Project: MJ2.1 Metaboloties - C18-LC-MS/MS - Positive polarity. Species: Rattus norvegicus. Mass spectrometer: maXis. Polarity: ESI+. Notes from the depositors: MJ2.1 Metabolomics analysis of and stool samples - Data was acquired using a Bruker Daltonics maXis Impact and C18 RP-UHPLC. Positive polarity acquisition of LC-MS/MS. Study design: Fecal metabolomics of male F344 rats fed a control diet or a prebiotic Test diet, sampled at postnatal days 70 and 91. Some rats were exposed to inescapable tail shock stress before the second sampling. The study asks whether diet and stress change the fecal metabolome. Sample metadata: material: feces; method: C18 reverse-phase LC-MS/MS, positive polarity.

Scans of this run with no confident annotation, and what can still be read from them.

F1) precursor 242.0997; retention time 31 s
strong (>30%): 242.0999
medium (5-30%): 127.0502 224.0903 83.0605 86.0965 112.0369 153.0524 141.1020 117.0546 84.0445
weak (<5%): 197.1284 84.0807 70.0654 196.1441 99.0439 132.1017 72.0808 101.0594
Ion formula C9H17NNaO5+; adduct and structure open. (p = 0.90).
Fragment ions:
242.0999: precursor
224.0903: C9H15NNaO4+ (H2O lost)
153.0524: C6H10NaO3+ (C3H7NO2 lost)
132.1017: C6H14NO2+
117.0546: C5H9O3+
112.0369: C3H7NNaO2+
101.0594: C5H9O2+
99.0439: C5H7O2+
86.0965: C5H12N+
84.0807: C5H10N+
84.0445: C4H6NO+
72.0808: C4H10N+
70.0654: C4H8N+

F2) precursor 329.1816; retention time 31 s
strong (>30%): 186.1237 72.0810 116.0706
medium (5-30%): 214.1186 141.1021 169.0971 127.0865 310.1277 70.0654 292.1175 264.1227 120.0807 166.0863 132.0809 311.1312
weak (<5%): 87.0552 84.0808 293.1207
Tentatively Asn-Val-Pro, CC(C)C(NC(=O)C(N)CC(N)=O)C(=O)N1CCCC1C(=O)O or a related isomer (C14H24N4O5, [M+H]+). Likely class: Carboxylic acids and derivatives. (p = 0.59).
Structure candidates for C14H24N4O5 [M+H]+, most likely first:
Asn-Val-Pro, CC(C)C(NC(=O)C(N)CC(N)=O)C(=O)N1CCCC1C(=O)O (0.59)
other (0.41)
Fragment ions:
214.1186: C9H16N3O3+
186.1237: C8H16N3O2+
169.0971: C8H13N2O2+
166.0863: C9H12NO2+
141.1021: C7H13N2O+
132.0809: C9H10N+
127.0865: C6H11N2O+
120.0807: C8H10N+
116.0706: C5H10NO2+
87.0552: C3H7N2O+
72.0810: C4H10N+
70.0654: C4H8N+

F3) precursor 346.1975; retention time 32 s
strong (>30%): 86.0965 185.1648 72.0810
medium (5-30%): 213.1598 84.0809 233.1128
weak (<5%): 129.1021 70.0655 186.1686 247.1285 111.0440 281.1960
Likely formula C15H27N3O6 ([M+H]+, ion C15H28N3O6+). Likely class: Polypeptides. (p = 0.97).
Structure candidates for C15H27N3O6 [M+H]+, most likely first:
Val-Leu-Asp, CC(C)CC(NC(=O)C(N)C(C)C)C(=O)NC(CC(=O)O)C(=O)O (0.11)
Val-Ile-Asp, CCC(C)C(NC(=O)C(N)C(C)C)C(=O)NC(CC(=O)O)C(=O)O (0.05)
Leu-Val-Asp, CC(C)CC(N)C(=O)NC(C(=O)NC(CC(=O)O)C(=O)O)C(C)C (0.03)
other (0.81)
Fragment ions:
233.1128: C9H17N2O5+
213.1598: C11H21N2O2+
185.1648: C10H21N2O+
129.1021: C6H13N2O+
86.0965: C5H12N+
84.0809: C5H10N+
72.0810: C4H10N+
70.0655: C4H8N+

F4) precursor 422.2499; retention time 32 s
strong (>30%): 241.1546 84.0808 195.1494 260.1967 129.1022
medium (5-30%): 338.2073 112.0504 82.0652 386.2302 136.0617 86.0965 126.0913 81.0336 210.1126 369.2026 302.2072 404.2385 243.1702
Tentative composition C18H36N3O8+. Likely class: Carboxylic acids and derivatives. (p = 0.83).
Fragment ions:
404.2385: C18H34N3O7+ (H2O lost)
386.2302: C18H32N3O6+ (2 H2O lost)
369.2026: C18H29N2O6+ (2 H2O + NH3 lost)
338.2073: C17H28N3O4+ (CH8O4 lost)
302.2072: C14H28N3O4+
260.1967: C12H26N3O3+
243.1702: C12H23N2O3+
241.1546: C12H21N2O3+
210.1126: C11H16NO3+
195.1494: C11H19N2O+
129.1022: C6H13N2O+
126.0913: C7H12NO+
112.0504: C4H6N3O+
86.0965: C5H12N+
84.0808: C5H10N+
82.0652: C5H8N+
81.0336: C5H5O+

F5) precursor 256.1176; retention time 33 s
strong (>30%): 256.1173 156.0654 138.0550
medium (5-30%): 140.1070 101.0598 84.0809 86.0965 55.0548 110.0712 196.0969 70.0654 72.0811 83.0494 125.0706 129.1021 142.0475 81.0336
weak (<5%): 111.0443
Tentative composition C12H18NO5+. Another ion of the same compound would help confirm this. (p = 0.63).
Fragment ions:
256.1173: precursor
196.0969: C10H14NO3+ (C2H4O2 lost)
156.0654: C7H10NO3+
140.1070: C8H14NO+
138.0550: C7H8NO2+
111.0443: C6H7O2+
101.0598: C5H9O2+
86.0965: C5H12N+
84.0809: C5H10N+
83.0494: C5H7O+
81.0336: C5H5O+
72.0811: C4H10N+
70.0654: C4H8N+
55.0548: C4H7+

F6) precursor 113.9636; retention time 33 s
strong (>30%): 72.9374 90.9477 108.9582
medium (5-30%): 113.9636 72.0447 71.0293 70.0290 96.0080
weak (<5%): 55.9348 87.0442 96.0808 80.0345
Probably not a sample metabolite as such: iron adduct ion, FeC2H4NO+. (p = 0.97)

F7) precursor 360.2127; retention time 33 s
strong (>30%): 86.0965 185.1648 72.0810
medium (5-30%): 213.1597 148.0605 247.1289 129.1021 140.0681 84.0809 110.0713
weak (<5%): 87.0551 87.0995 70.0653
Tentatively Ile-Val-Glu, CCC(C)C(N)C(=O)NC(C(=O)NC(CCC(=O)O)C(=O)O)C(C)C or a related isomer (C16H29N3O6, [M+H]+). Likely class: Polypeptides. (p = 0.51).
Structure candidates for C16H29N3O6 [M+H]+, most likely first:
Leu-Val-Glu, CC(C)CC(N)C(=O)NC(C(=O)NC(CCC(=O)O)C(=O)O)C(C)C (0.18)
Ile-Val-Glu, CCC(C)C(N)C(=O)NC(C(=O)NC(CCC(=O)O)C(=O)O)C(C)C (0.09)
Val-Leu-Glu, CC(C)CC(NC(=O)C(N)C(C)C)C(=O)NC(CCC(=O)O)C(=O)O (0.04)
other (0.69)
Fragment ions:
247.1289: C10H19N2O5+
213.1597: C11H21N2O2+
185.1648: C10H21N2O+
148.0605: C5H10NO4+
129.1021: C6H13N2O+
110.0713: C5H8N3+
86.0965: C5H12N+
84.0809: C5H10N+
72.0810: C4H10N+

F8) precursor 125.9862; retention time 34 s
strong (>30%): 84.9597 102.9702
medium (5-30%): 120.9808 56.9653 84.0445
Probably not a sample metabolite as such: calcium adduct ion, CaC3H4NO2+. (p = 0.65)

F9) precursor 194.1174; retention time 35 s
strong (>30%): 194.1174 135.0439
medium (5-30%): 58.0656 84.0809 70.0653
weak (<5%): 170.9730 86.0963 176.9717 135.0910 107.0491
Tentatively (4-carboxyphenyl)methyl-trimethylazanium, C[N+](C)(C)Cc1ccc(C(=O)O)cc1 (C11H16NO2, [M]+). (p = 0.54).
Structure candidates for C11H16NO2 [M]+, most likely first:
(4-carboxyphenyl)methyl-trimethylazanium, C[N+](C)(C)Cc1ccc(C(=O)O)cc1 (0.54)
(3-carboxyphenyl)methyl-trimethylazanium, C[N+](C)(C)Cc1cccc(C(=O)O)c1 (0.06)
other (0.40)
Fragment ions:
194.1174: precursor
135.0439: C8H7O2+ (C3H9N lost)
86.0963: C5H12N+
84.0809: C5H10N+
70.0653: C4H8N+
58.0656: C3H8N+

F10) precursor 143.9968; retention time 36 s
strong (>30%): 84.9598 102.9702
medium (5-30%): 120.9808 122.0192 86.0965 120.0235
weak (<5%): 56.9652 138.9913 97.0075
Likely inorganic or metal-containing ion. (p = 0.80)

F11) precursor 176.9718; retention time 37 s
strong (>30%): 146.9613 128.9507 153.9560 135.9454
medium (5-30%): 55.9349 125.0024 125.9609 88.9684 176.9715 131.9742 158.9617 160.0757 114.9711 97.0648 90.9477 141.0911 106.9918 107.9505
Likely inorganic or metal-containing ion. (p = 0.80)

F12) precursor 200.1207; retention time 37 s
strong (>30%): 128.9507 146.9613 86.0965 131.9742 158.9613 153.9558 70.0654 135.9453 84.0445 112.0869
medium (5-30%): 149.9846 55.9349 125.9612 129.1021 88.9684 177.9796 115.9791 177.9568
By mass alone: 112.0869 C5H10N3+, 86.0965 C5H12N+, 70.0654 C4H8N+.

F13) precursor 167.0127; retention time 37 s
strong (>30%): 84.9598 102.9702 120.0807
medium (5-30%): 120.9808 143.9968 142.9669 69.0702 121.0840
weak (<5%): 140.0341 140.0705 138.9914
Probably not a sample metabolite as such: calcium adduct ion, CaC5H7N2O2+. (p = 0.86)

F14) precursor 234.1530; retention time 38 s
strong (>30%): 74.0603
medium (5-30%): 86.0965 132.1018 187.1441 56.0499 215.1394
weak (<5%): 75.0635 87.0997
Tentatively Ile-Thr, CCC(C)C(N)C(=O)NC(C(=O)O)C(C)O or a related isomer (C10H20N2O4, [M+H]+). Likely class: Carboxylic acids and derivatives. The selected precursor is its M+1 isotope peak. (p = 0.50)

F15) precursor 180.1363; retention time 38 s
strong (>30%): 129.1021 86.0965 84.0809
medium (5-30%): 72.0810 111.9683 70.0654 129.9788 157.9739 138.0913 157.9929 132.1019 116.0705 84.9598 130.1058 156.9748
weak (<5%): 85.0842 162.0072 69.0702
Tentative composition C11H18NO+. (p = 0.85).
Fragment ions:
138.0913: C8H12NO+ (C3H6 lost)
86.0965: C5H12N+ (C6H6O lost)
84.0809: C5H10N+ (C6H8O lost)
72.0810: C4H10N+
70.0654: C4H8N+
